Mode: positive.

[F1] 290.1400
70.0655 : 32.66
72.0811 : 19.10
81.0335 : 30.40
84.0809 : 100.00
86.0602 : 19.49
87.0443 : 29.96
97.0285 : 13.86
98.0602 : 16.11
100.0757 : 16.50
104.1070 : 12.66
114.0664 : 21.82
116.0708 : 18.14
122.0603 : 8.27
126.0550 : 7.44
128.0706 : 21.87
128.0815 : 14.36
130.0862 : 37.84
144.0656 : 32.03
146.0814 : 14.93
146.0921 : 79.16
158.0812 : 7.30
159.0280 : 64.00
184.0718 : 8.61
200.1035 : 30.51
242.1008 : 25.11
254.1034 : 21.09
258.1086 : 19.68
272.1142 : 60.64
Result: By mass alone: 158.0812 C7H12NO3+, 146.0814 C6H12NO3+, 144.0656 C6H10NO3+, 130.0862 C6H12NO2+, 128.0706 C6H10NO2+, 126.0550 C6H8NO2+, 122.0603 C7H8NO+, 116.0708 C5H10NO2+, 114.0664 C4H8N3O+, 104.1070 C5H14NO+, 100.0757 C5H10NO+, 98.0602 C5H8NO+, 97.0285 C5H5O2+, 87.0443 C4H7O2+, 86.0602 C4H8NO+, 84.0809 C5H10N+, 81.0335 C5H5O+, 72.0811 C4H10N+, 70.0655 C4H8N+. Eluted at 20 s.

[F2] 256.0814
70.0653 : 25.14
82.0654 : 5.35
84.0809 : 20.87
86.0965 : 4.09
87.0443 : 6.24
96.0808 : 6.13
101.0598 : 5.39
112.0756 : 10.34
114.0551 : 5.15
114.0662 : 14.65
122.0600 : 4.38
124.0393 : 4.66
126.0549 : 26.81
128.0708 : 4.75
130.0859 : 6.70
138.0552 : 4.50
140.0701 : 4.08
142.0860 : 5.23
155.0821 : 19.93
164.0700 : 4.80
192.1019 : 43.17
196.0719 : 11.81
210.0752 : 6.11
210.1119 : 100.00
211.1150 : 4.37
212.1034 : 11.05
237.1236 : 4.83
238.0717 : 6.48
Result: Best ion formula, uncertain: C11H14NO6+. Eluted at 31 s.

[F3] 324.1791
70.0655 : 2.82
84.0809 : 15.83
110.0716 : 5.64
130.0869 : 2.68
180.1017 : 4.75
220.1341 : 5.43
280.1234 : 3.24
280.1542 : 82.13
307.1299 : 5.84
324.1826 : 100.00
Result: By mass alone: 110.0716 C5H8N3+, 84.0809 C5H10N+. Candidate ion formulas, none certain: C17H26NO5+ (score 0.24, explains 58%). Eluted at 31 s.

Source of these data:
Species: Mus musculus
Instrument: Q Exactive
Study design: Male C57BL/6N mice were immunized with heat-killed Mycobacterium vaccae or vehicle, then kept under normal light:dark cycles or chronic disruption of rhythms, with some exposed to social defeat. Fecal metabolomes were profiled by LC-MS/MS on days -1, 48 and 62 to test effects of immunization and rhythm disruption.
Sample: treatment: heat-killed Mycobacterium vaccae immunization (vs vehicle); latitude and longitude as deposited: 40.10 N, 107.25 W; time: day 48; social defeat: SHC; setting: normal light:dark cycle; material: feces; strain: C57BL/6N; method: C18 reverse phase, positive mode, Q Exactive
Project: ONR Primary - Stool
Accession: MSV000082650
